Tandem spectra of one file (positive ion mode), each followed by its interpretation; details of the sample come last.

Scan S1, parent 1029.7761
strong (>30%): 1029.7775 [precursor]
medium (5-30%): 98.9846
weak (<5%): 745.5125 773.5417 [C40H78NaO12+] 89.0602 270.3155 81.0712 93.0712 121.1027 774.5555
Interpretation: [M+Na]+ of C56H110O14; a weak lead is CCCCCCCCCCCCCCCCCC(=O)OCCOCCOCCOCCOCCOCCOCCOCCOCCOCCOCCOC(=O)CCCCCCCCCCCCCCC or something close to it. This scan alone may not settle the call. RT = 461 s.
Structure candidates for C56H110O14 [M+Na]+, most likely first: CCCCCCCCCCCCCCCCCC(=O)OCCOCCOCCOCCOCCOCCOCCOCCOCCOCCOCCOC(=O)CCCCCCCCCCCCCCC 62% | not listed 38%

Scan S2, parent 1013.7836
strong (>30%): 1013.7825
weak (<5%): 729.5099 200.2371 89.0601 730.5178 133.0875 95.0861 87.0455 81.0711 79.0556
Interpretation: By mass alone: 95.0861 C7H11+, 89.0601 C4H9O2+. RT = 461 s

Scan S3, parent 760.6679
strong (>30%): 283.2629 [C18H35O2+] 311.2941 [C20H39O2+]
medium (5-30%): 312.2973 284.2662
weak (<5%): 95.0860 313.3004 285.2682 83.0861 97.1017 81.0705
Interpretation: [M+NH4]+ of C44H86O8; probably CCCCCCCCCCCCCCCCCC(=O)OCCOCCOCCOCCOCCOC(=O)CCCCCCCCCCCCCCC or a near isomer. Class: Glycerolipids. RT = 455 s.
Structure candidates for C44H86O8 [M+NH4]+, most likely first: CCCCCCCCCCCCCCCCCC(=O)OCCOCCOCCOCCOCCOC(=O)CCCCCCCCCCCCCCC 78% | not listed 22%

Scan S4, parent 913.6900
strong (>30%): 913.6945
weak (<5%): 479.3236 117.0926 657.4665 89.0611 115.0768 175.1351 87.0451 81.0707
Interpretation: Tentative composition C50H98NaO12+. This ion alone may not settle the call. RT = 459 s

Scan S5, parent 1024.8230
strong (>30%): 283.2628 [C18H35O2+] 311.2940 [C20H39O2+]
medium (5-30%): 312.2972 284.2661
weak (<5%): 1024.8218 [precursor] 89.0602 95.0859 83.0861 133.0859 81.0705
Interpretation: Tentative composition C56H114NO14+. RT = 461 s.
Structure candidates for C56H110O14 [M+NH4]+, most likely first: CCCCCCCCCCCCCCCCCC(=O)OCCOCCOCCOCCOCCOCCOCCOCCOCCOCCOCCOC(=O)CCCCCCCCCCCCCCC 53% | not listed 47%

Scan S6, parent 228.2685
strong (>30%): 228.2684 [precursor]
medium (5-30%): 116.1436 [C7H18N+]
weak (<5%): 117.1469
Interpretation: Composition C15H34N+; not identified further. Class: Organonitrogen compounds. RT = 459 s

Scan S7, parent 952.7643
strong (>30%): 283.2628 [C18H35O2+]
medium (5-30%): 255.2315 [C16H31O2+] 311.2939 [C20H39O2+] 284.2661
weak (<5%): 312.2972 256.2350 952.7664 [precursor] 95.0859 89.0602 81.0704
Interpretation: Likely formula C52H102O13 ([M+NH4]+, ion C52H106NO13+). Class: Glycerolipids. RT = 456 s.
Structure candidates for C52H102O13 [M+NH4]+, most likely first: CCCCCCCCCCCCCCCC(=O)OCCOCCOCCOCCOCCOCCOCCOCCOCCOCCOC(=O)CCCCCCCCCCCCCCC 45% | CCCCCCCCCCCCCCCCCC(=O)OCCOCCOCCOCCOCCOCCOCCOCCOCCOCCOC(=O)CCCCCCCCCCCCC (in silico) 6% | not listed 49%

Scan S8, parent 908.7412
strong (>30%): 283.2628 [C18H35O2+]
medium (5-30%): 284.2661 311.2939 [C20H39O2+] 255.2314 [C16H31O2+]
weak (<5%): 312.2970 297.2783 908.7380 [precursor] 256.2350 298.2818 95.0859
Interpretation: Likely formula C50H98O12 ([M+NH4]+, ion C50H102NO12+). RT = 459 s.
Structure candidates for C50H98O12 [M+NH4]+, most likely first: CCCCCCCCCCCCCCCC(=O)OCCOCCOCCOCCOCCOCCOCCOCCOCCOC(=O)CCCCCCCCCCCCCCC 38% | not listed 62%

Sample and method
Species: Homo sapiens
Mass spectrometer: Q Exactive
Preparation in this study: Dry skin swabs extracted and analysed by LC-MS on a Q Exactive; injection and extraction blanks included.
Time: 18 days since placement
Material: skin swab, left hip (dry swab)
Clinical group: post rupture
Project: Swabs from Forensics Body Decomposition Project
